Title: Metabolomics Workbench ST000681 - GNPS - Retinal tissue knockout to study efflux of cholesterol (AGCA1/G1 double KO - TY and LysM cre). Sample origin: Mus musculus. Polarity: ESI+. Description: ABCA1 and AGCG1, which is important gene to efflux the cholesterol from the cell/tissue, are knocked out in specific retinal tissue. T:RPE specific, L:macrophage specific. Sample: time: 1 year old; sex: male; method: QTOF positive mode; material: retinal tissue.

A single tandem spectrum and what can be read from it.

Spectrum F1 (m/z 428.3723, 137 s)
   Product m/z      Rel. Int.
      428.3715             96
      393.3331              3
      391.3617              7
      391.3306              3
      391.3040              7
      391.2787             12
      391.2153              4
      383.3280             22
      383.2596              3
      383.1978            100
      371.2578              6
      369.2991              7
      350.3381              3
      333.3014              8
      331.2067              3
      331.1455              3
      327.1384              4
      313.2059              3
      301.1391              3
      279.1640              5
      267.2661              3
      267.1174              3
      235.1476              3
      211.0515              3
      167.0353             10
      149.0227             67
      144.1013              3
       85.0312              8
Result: Ion formula probably C25H50NO4+.
